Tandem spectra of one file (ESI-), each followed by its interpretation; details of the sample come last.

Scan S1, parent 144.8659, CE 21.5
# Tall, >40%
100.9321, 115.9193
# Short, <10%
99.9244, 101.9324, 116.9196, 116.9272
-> Reads as inorganic or metal-containing ion. The spectrum may be mixed. Observed at 5.4 min.

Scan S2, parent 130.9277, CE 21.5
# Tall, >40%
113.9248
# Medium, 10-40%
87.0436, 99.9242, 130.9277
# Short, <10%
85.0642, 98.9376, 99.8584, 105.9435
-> Reads as inorganic or metal-containing ion. Observed at 5.4 min.

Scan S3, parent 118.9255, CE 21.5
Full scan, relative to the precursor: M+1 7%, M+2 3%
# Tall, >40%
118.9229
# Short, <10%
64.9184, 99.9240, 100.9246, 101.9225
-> Reads as inorganic or metal-containing ion. Observed at 5.4 min.

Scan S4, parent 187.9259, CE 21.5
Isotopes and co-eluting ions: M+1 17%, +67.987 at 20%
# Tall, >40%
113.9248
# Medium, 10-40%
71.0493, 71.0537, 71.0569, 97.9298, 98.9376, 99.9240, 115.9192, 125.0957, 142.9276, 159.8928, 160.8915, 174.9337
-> Reads as inorganic or metal-containing ion. Observed at 5.4 min.

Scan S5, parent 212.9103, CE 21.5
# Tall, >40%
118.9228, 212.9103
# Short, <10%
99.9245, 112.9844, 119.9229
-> Reads as inorganic or metal-containing ion. Observed at 5.5 min.

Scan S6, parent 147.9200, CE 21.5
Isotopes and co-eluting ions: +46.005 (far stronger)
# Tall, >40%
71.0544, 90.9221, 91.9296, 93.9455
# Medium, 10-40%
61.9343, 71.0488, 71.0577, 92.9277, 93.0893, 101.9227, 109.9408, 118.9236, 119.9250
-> Reads as inorganic or metal-containing ion. Observed at 5.5 min.

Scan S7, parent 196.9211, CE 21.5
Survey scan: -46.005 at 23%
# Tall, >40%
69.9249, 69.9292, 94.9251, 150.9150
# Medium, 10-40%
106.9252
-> Reads as inorganic or metal-containing ion. Observed at 5.4 min.

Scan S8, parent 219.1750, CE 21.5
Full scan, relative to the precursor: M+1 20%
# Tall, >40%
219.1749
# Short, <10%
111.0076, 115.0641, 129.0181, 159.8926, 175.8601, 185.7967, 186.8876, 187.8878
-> Reads as inorganic or metal-containing ion. This scan alone may not settle the call. Observed at 5.5 min.

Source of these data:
Source: Solanum lycopersicum
Acquired on: Thermo Q Exactive Plus Orbitrap
Sample metadata: method: C30 reversed phase, negative mode; treatment: control (no waterlogging); material: roots; extract: isopropanol/chloroform/methanol lipid extraction; strain: Moneymaker; chromatography: Reversed phase; Thermo Accucore C30 (150 x 2.1mm,2.6um)
Dataset: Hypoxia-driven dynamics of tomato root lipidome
